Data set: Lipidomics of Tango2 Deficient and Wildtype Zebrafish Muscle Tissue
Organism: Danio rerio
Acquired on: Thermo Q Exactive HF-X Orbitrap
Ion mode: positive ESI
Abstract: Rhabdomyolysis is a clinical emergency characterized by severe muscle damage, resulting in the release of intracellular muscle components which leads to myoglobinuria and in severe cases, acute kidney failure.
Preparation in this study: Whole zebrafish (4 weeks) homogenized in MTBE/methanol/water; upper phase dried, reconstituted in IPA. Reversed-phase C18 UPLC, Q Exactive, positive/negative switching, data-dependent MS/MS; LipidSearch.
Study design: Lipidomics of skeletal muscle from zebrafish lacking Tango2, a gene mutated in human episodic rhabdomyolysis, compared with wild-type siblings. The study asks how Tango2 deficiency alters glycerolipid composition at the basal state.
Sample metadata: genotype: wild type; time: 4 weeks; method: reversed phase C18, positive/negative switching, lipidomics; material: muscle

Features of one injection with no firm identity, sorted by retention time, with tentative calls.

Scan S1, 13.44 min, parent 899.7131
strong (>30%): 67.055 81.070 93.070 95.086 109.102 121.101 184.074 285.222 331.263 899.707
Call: Small ions: 121.101 C9H13+, 109.102 C8H13+, 95.086 C7H11+, 93.070 C7H9+, 81.070 C6H9+, 67.055 C5H7+.

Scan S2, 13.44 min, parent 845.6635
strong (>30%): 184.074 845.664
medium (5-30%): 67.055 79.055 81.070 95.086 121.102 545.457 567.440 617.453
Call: Small ions: 121.102 C9H13+, 95.086 C7H11+, 81.070 C6H9+, 79.055 C6H7+, 67.055 C5H7+.

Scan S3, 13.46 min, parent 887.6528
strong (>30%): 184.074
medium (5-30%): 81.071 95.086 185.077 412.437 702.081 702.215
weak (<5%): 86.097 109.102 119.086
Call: Small ions: 95.086 C7H11+, 81.071 C6H9+.

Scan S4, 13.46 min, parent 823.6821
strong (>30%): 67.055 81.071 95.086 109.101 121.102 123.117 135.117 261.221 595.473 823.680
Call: Likely formula C53H90O6 ([M+H]+, ion C53H91O6+). Likely class: Glycerolipids. (p = 0.88).
Peaks:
- m/z 823.680 C53H91O6+ precursor
- m/z 595.473 C39H63O4+
- m/z 261.221 C18H29O+
- m/z 135.117 C10H15+
- m/z 123.117 C9H15+
- m/z 121.102 C9H13+
- m/z 109.101 C8H13+
- m/z 95.086 C7H11+
- m/z 81.071 C6H9+
- m/z 67.055 C5H7+

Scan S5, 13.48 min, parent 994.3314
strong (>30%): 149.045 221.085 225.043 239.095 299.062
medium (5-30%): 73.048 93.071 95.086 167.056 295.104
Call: Small ions: 149.045 C5H9O5+, 95.086 C7H11+, 93.071 C7H9+. The spectrum may be mixed.

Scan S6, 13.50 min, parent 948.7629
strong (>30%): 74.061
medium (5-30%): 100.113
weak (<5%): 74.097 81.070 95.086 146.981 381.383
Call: Small ions: 100.113 C6H14N+, 74.061 C3H8NO+.

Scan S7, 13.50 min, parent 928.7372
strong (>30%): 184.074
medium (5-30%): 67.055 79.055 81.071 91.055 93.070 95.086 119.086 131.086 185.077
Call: Small ions: 131.086 C10H11+, 119.086 C9H11+, 95.086 C7H11+, 93.070 C7H9+, 91.055 C7H7+, 81.071 C6H9+, 79.055 C6H7+, 67.055 C5H7+.

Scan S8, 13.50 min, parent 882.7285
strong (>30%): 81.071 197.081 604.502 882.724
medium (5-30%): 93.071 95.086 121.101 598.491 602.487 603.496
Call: Small ions: 121.101 C9H13+, 95.086 C7H11+, 93.071 C7H9+, 81.071 C6H9+.

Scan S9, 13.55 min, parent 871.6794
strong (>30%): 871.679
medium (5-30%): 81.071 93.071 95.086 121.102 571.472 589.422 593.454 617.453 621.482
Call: Best ion formula, uncertain: C55H92NaO6+.
Peaks:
- m/z 871.679 C55H92NaO6+ precursor
- m/z 593.454 C37H62NaO4+
- m/z 571.472 C35H64NaO4+
- m/z 121.102 C9H13+
- m/z 95.086 C7H11+
- m/z 93.071 C7H9+
- m/z 81.071 C6H9+

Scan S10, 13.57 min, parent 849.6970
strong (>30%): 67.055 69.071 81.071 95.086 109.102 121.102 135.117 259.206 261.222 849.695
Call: Small ions: 135.117 C10H15+, 121.102 C9H13+, 109.102 C8H13+, 95.086 C7H11+, 81.071 C6H9+, 69.071 C5H9+, 67.055 C5H7+.

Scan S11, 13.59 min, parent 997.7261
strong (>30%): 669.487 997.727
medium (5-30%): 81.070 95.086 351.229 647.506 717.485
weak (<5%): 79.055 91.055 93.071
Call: Best ion formula, uncertain: C65H98NaO6+.
Peaks:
- m/z 997.727 C65H98NaO6+ precursor
- m/z 717.485 C47H66NaO4+
- m/z 669.487 C43H66NaO4+
- m/z 351.229 C22H32NaO2+
- m/z 95.086 C7H11+
- m/z 93.071 C7H9+
- m/z 91.055 C7H7+
- m/z 81.070 C6H9+
- m/z 79.055 C6H7+

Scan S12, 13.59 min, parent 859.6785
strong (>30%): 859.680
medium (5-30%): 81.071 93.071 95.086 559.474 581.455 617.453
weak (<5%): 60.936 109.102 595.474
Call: Best ion formula, uncertain: C54H92NaO6+.
Peaks:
- m/z 859.680 C54H92NaO6+ precursor
- m/z 581.455 C36H62NaO4+
- m/z 109.102 C8H13+
- m/z 95.086 C7H11+
- m/z 93.071 C7H9+
- m/z 81.071 C6H9+

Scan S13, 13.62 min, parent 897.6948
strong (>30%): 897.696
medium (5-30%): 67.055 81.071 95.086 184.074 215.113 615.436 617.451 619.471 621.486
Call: Small ions: 95.086 C7H11+, 81.071 C6H9+, 67.055 C5H7+.

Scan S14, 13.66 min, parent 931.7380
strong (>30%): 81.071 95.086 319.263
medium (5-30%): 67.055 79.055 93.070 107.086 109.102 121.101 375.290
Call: Small ions: 121.101 C9H13+, 109.102 C8H13+, 107.086 C8H11+, 95.086 C7H11+, 93.070 C7H9+, 81.071 C6H9+, 79.055 C6H7+, 67.055 C5H7+.

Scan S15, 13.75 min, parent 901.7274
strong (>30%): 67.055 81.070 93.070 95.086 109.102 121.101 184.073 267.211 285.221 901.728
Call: Small ions: 121.101 C9H13+, 109.102 C8H13+, 95.086 C7H11+, 93.070 C7H9+, 81.070 C6H9+, 67.055 C5H7+.

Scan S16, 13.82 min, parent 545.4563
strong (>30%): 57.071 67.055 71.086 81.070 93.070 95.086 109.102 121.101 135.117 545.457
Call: Best ion formula, uncertain: C35H61O4+. (p = 0.70).
Peaks:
- m/z 545.457 C35H61O4+ precursor
- m/z 135.117 C10H15+
- m/z 121.101 C9H13+
- m/z 109.102 C8H13+
- m/z 95.086 C7H11+
- m/z 93.070 C7H9+
- m/z 81.070 C6H9+
- m/z 71.086 C5H11+
- m/z 67.055 C5H7+
- m/z 57.071 C4H9+

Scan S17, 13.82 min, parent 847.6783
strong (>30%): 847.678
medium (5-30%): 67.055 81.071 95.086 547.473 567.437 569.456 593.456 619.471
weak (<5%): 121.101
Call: Likely formula C53H92O6 ([M+Na]+, ion C53H92NaO6+). Likely class: Glycerolipids. (p = 0.92).
Peaks:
- m/z 847.678 C53H92NaO6+ precursor
- m/z 619.471 C39H64NaO4+
- m/z 569.456 C35H62NaO4+
- m/z 121.101 C9H13+
- m/z 95.086 C7H11+
- m/z 81.071 C6H9+
- m/z 67.055 C5H7+

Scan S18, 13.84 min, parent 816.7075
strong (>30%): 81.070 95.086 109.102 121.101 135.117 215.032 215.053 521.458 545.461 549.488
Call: The ion is C51H94NO6+. Likely class: Glycerolipids. (p = 0.91).
Peaks:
- m/z 549.488 C35H65O4+
- m/z 521.458 C33H61O4+
- m/z 135.117 C10H15+
- m/z 121.101 C9H13+
- m/z 109.102 C8H13+
- m/z 95.086 C7H11+
- m/z 81.070 C6H9+

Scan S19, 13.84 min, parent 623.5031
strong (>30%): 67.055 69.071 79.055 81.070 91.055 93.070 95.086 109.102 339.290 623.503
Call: Best ion formula, uncertain: C41H67O4+.
Peaks:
- m/z 623.503 C41H67O4+ precursor
- m/z 339.290 C21H39O3+
- m/z 109.102 C8H13+
- m/z 95.086 C7H11+
- m/z 93.070 C7H9+
- m/z 91.055 C7H7+
- m/z 81.070 C6H9+
- m/z 79.055 C6H7+
- m/z 69.071 C5H9+
- m/z 67.055 C5H7+

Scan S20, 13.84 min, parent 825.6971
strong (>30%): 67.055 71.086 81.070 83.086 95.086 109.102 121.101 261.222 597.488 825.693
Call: Small ions: 121.101 C9H13+, 109.102 C8H13+, 95.086 C7H11+, 83.086 C6H11+, 81.070 C6H9+, 71.086 C5H11+, 67.055 C5H7+.

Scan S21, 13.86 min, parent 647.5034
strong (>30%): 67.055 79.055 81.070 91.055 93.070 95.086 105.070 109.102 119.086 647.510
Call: Likely formula C43H68O5 ([M+H-H2O]+, ion C43H67O4+). (p = 0.88).
Peaks:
- m/z 647.510 C43H67O4+ precursor
- m/z 119.086 C9H11+
- m/z 109.102 C8H13+
- m/z 105.070 C8H9+
- m/z 95.086 C7H11+
- m/z 93.070 C7H9+
- m/z 91.055 C7H7+
- m/z 81.070 C6H9+
- m/z 79.055 C6H7+
- m/z 67.055 C5H7+

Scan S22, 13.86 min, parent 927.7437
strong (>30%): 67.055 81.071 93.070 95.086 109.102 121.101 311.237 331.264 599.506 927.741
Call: Small ions: 121.101 C9H13+, 109.102 C8H13+, 95.086 C7H11+, 93.070 C7H9+, 81.071 C6H9+, 67.055 C5H7+.

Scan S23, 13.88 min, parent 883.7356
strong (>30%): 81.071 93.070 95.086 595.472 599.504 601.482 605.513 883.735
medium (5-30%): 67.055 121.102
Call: Small ions: 121.102 C9H13+, 95.086 C7H11+, 93.070 C7H9+, 81.071 C6H9+, 67.055 C5H7+.

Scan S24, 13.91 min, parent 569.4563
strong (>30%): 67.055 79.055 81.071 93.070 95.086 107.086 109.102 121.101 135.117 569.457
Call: Best ion formula, uncertain: C37H61O4+.
Peaks:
- m/z 569.457 C37H61O4+ precursor
- m/z 135.117 C10H15+
- m/z 121.101 C9H13+
- m/z 109.102 C8H13+
- m/z 107.086 C8H11+
- m/z 95.086 C7H11+
- m/z 93.070 C7H9+
- m/z 81.071 C6H9+
- m/z 79.055 C6H7+
- m/z 67.055 C5H7+

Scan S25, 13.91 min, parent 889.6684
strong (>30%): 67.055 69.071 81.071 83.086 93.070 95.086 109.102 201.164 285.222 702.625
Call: Small ions: 109.102 C8H13+, 95.086 C7H11+, 93.070 C7H9+, 83.086 C6H11+, 81.071 C6H9+, 69.071 C5H9+, 67.055 C5H7+.

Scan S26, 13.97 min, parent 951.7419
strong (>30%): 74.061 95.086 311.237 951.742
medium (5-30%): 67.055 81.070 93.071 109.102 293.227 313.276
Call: Small ions: 109.102 C8H13+, 95.086 C7H11+, 93.071 C7H9+, 81.070 C6H9+, 74.061 C3H8NO+, 67.055 C5H7+.

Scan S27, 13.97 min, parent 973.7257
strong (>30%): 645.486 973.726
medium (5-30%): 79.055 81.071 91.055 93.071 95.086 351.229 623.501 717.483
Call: Best ion formula, uncertain: C63H98NaO6+.
Peaks:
- m/z 973.726 C63H98NaO6+ precursor
- m/z 645.486 C41H66NaO4+
- m/z 623.501 C39H68NaO4+
- m/z 95.086 C7H11+
- m/z 93.071 C7H9+
- m/z 91.055 C7H7+
- m/z 81.071 C6H9+
- m/z 79.055 C6H7+

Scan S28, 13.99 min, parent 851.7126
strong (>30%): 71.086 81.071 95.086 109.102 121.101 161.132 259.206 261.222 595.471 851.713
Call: Best ion formula, uncertain: C55H95O6+.
Peaks:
- m/z 851.713 C55H95O6+ precursor
- m/z 261.222 C18H29O+
- m/z 259.206 C18H27O+
- m/z 161.132 C12H17+
- m/z 121.101 C9H13+
- m/z 109.102 C8H13+
- m/z 95.086 C7H11+
- m/z 81.071 C6H9+
- m/z 71.086 C5H11+

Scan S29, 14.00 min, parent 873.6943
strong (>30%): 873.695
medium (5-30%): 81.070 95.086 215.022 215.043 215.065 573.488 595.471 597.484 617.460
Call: Best ion formula, uncertain: C55H94NaO6+. (p = 0.55).
Peaks:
- m/z 873.695 C55H94NaO6+ precursor
- m/z 595.471 C37H64NaO4+
- m/z 95.086 C7H11+
- m/z 81.070 C6H9+

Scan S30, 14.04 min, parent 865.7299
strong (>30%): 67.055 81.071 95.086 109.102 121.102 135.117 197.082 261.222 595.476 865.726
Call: Small ions: 135.117 C10H15+, 121.102 C9H13+, 109.102 C8H13+, 95.086 C7H11+, 81.071 C6H9+, 67.055 C5H7+.

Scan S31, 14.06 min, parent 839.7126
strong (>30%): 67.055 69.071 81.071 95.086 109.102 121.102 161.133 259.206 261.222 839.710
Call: Small ions: 161.133 C12H17+, 121.102 C9H13+, 109.102 C8H13+, 95.086 C7H11+, 81.071 C6H9+, 69.071 C5H9+, 67.055 C5H7+.

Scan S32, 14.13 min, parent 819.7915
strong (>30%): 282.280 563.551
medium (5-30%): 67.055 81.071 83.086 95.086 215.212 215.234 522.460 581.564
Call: Likely formula C52H102N2O4 ([M+H]+, ion C52H103N2O4+). Likely class: Fatty Acyls. (p = 0.80) The spectrum may be mixed.
Peaks:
- m/z 581.564 C36H73N2O3+
- m/z 563.551 C36H71N2O2+
- m/z 282.280 C18H36NO+
- m/z 95.086 C7H11+
- m/z 83.086 C6H11+
- m/z 81.071 C6H9+
- m/z 67.055 C5H7+
Structure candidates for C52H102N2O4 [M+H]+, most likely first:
- CCCCCCCCCCCCCCCC(=O)NCCN(CCOC(=O)CCCCCCCCCCCCCCC)C(=O)CCCCCCCCCCCCCCC (in silico) 15%
- something else 85%

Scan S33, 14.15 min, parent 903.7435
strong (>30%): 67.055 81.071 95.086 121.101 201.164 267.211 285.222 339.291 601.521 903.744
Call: Best ion formula, uncertain: C59H99O6+.
Peaks:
- m/z 903.744 C59H99O6+ precursor
- m/z 601.521 C39H69O4+
- m/z 339.291 C21H39O3+
- m/z 285.222 C20H29O+
- m/z 267.211 C20H27+
- m/z 201.164 C15H21+
- m/z 121.101 C9H13+
- m/z 95.086 C7H11+
- m/z 81.071 C6H9+
- m/z 67.055 C5H7+

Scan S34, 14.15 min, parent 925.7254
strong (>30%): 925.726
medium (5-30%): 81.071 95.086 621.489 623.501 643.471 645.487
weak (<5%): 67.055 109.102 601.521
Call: Best ion formula, uncertain: C59H98NaO6+.
Peaks:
- m/z 925.726 C59H98NaO6+ precursor
- m/z 645.487 C41H66NaO4+
- m/z 643.471 C41H64NaO4+
- m/z 623.501 C39H68NaO4+
- m/z 109.102 C8H13+
- m/z 95.086 C7H11+
- m/z 81.071 C6H9+
- m/z 67.055 C5H7+
